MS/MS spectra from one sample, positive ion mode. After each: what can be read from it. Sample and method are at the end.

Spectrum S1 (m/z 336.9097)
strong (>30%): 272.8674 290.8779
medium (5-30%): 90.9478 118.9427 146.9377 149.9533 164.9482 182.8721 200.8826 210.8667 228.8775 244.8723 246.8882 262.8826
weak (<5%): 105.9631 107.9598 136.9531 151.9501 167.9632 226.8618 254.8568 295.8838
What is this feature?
Likely inorganic or metal-containing ion. Retention time: 0.8 min.

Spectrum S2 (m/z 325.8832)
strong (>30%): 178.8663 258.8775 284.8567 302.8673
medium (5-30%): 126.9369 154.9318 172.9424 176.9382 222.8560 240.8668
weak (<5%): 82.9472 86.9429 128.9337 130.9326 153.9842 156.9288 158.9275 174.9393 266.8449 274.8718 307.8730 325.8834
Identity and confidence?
Likely inorganic or metal-containing ion. Retention time: 0.8 min.

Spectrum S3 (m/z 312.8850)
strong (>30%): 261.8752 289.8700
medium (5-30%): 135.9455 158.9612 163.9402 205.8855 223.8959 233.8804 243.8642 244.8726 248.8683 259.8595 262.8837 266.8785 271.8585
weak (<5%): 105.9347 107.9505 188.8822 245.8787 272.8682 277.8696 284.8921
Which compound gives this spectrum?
Likely inorganic or metal-containing ion. Retention time: 0.8 min.

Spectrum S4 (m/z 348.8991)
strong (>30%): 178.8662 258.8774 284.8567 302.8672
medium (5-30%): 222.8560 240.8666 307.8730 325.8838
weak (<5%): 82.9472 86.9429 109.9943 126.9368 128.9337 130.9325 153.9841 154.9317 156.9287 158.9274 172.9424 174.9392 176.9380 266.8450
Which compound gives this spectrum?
Likely inorganic or metal-containing ion. Retention time: 0.8 min.

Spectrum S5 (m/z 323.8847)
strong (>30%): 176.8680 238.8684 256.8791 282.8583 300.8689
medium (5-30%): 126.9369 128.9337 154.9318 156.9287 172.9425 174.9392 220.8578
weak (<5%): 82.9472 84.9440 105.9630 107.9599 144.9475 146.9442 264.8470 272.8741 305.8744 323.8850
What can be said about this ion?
Likely inorganic or metal-containing ion. Retention time: 0.8 min.

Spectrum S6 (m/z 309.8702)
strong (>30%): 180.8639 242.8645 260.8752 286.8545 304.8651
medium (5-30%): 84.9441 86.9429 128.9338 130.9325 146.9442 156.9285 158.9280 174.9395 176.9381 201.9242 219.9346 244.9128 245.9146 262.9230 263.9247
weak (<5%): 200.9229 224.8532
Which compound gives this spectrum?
Likely inorganic or metal-containing ion. Retention time: 0.8 min.

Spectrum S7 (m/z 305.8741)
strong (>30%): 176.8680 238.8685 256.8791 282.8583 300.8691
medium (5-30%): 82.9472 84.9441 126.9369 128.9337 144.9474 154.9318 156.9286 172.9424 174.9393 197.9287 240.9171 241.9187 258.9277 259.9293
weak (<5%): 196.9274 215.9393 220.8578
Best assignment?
Likely inorganic or metal-containing ion. Retention time: 0.8 min.

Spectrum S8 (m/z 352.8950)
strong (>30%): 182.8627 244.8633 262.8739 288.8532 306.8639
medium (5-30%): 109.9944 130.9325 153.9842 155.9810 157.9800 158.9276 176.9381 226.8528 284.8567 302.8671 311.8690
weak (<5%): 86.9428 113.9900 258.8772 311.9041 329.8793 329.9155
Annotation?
Likely inorganic or metal-containing ion. Retention time: 0.8 min.

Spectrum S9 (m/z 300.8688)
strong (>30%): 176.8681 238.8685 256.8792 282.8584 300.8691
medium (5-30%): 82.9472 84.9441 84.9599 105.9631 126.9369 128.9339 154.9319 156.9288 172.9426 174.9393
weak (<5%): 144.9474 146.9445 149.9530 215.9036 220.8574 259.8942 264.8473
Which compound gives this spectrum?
Likely inorganic or metal-containing ion. Retention time: 0.8 min.

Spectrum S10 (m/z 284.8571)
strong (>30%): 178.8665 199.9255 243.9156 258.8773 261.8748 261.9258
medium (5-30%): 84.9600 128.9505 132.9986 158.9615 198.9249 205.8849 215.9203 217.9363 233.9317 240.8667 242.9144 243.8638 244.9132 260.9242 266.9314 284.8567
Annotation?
Likely inorganic or metal-containing ion. Retention time: 0.8 min.

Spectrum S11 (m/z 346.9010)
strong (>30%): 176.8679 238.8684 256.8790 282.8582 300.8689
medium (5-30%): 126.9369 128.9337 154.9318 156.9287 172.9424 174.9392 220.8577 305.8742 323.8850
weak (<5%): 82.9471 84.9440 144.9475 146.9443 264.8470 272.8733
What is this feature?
Likely inorganic or metal-containing ion. Retention time: 0.8 min.

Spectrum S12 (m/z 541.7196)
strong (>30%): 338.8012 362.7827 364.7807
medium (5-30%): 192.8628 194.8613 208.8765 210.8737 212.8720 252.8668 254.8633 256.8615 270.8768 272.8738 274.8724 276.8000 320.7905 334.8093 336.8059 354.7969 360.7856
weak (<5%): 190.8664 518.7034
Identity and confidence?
Likely inorganic or metal-containing ion. Retention time: 0.8 min.

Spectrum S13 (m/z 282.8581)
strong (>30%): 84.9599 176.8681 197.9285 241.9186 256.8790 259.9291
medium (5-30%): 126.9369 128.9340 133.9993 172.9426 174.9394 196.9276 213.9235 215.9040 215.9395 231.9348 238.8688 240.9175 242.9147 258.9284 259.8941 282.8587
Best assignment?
Likely inorganic or metal-containing ion. Retention time: 0.8 min.

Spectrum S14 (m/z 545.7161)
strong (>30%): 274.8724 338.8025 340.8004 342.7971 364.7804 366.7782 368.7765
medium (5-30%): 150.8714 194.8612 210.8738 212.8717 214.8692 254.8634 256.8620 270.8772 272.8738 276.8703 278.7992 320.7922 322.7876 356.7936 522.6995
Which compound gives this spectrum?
Likely inorganic or metal-containing ion. Retention time: 0.8 min.

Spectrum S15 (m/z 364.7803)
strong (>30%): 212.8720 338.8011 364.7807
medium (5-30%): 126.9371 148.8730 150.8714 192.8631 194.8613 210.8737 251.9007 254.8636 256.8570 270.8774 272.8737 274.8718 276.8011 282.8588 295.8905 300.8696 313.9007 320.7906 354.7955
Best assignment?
Likely inorganic or metal-containing ion. Retention time: 0.8 min.

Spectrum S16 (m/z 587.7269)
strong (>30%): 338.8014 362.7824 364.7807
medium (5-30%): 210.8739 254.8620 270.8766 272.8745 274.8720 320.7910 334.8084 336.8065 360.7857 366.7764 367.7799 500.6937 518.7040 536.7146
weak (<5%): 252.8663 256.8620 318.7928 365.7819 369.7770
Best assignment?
Likely inorganic or metal-containing ion. Retention time: 0.8 min.

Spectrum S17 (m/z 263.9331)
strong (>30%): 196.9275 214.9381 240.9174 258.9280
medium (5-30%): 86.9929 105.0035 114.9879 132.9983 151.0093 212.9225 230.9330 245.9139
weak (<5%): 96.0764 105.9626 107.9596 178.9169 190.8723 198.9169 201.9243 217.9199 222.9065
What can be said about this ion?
Likely inorganic or metal-containing ion. Retention time: 0.8 min.

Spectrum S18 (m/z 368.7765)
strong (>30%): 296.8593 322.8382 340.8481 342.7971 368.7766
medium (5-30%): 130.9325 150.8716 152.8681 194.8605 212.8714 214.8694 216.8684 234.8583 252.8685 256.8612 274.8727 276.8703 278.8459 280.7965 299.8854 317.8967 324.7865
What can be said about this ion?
Likely inorganic or metal-containing ion. Retention time: 0.9 min.

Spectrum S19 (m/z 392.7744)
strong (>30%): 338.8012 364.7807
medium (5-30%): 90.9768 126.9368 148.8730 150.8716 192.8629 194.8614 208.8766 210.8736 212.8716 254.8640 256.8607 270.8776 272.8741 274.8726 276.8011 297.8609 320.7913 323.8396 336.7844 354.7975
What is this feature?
Likely inorganic or metal-containing ion. Retention time: 0.9 min.

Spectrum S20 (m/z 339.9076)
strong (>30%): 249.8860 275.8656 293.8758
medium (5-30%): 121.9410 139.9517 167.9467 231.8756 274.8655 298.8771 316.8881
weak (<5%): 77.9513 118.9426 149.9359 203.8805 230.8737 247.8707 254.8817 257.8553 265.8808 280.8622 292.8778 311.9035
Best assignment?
Likely inorganic or metal-containing ion. Retention time: 0.9 min.

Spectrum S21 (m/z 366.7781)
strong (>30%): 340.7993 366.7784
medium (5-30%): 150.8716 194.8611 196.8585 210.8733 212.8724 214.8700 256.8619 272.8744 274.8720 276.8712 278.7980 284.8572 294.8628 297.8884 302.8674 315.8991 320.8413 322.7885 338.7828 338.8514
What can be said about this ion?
Likely inorganic or metal-containing ion. Retention time: 0.9 min.

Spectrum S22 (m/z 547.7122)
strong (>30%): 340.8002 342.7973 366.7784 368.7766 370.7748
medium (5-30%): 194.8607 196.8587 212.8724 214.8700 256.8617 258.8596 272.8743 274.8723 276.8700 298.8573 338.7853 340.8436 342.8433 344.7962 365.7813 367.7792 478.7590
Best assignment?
Likely inorganic or metal-containing ion. Retention time: 0.9 min.

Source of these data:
Organism: Escherichia coli
MS platform: Q Exactive
Method: chelomics with zinc
Treatment: domoic acid
Strain: Nissle
Material: culture extract
Title: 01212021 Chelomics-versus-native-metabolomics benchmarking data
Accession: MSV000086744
